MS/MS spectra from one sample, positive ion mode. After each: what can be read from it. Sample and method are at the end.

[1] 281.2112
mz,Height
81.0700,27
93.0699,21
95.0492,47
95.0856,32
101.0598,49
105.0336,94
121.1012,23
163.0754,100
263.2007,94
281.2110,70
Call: The ion is C17H29O3+. Confidence 1.00. Elutes at 9.7 min.
Peak formulas, by exact mass: 281.2110 = C17H29O3+ precursor | 263.2007 = C17H27O2+ (H2O lost) | 121.1012 = C9H13+ | 105.0336 = C7H5O+ | 101.0598 = C5H9O2+ | 95.0856 = C7H11+ | 95.0492 = C6H7O+ | 93.0699 = C7H9+ | 81.0700 = C6H9+

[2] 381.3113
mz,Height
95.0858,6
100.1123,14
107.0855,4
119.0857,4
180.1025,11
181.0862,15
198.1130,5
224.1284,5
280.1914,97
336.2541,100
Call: Tentative composition C22H41N2O3+. Confidence 0.66. Elutes at 10.3 min.
Peak formulas, by exact mass: 336.2541 = C20H34NO3+ (C2H7N lost) | 280.1914 = C16H26NO3+ | 224.1284 = C12H18NO3+ | 198.1130 = C10H16NO3+ | 181.0862 = C10H13O3+ | 180.1025 = C10H14NO2+ | 119.0857 = C9H11+ | 107.0855 = C8H11+ | 100.1123 = C6H14N+ | 95.0858 = C7H11+

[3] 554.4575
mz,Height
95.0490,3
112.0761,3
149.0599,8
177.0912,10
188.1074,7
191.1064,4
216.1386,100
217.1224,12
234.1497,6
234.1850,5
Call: Tentative composition C36H60NO3+. Confidence 0.51. Elutes at 11.5 min.
Peak formulas, by exact mass: 234.1850 = C15H24NO+ | 234.1497 = C14H20NO2+ | 217.1224 = C14H17O2+ | 216.1386 = C14H18NO+ | 191.1064 = C12H15O2+ | 188.1074 = C12H14NO+ | 177.0912 = C11H13O2+ | 149.0599 = C9H9O2+

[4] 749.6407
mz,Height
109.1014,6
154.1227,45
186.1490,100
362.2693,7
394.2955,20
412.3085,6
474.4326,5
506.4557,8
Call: Ranked ion formulas (unconfirmed): C45H85N2O6+ (score 0.69, explains 94%). Assuming C45H85N2O6+: fragments: 506.4557 C32H60NO3+, 474.4326 C31H56NO2+, 394.2955 C23H40NO4+, 362.2693 C22H36NO3+, 186.1490 C10H20NO2+, 154.1227 C9H16NO+, 109.1014 C8H13+. Elutes at 11.7 min.

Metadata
Source given for the study: environmental samples
Instrument: Q Exactive
Preparation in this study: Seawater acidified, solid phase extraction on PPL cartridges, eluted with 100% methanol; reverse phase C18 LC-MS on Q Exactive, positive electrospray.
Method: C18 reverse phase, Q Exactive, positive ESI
Extract: solid phase extraction (PPL), methanol
Material: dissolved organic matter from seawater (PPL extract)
Project: Lab ETNP 2017 and 2018
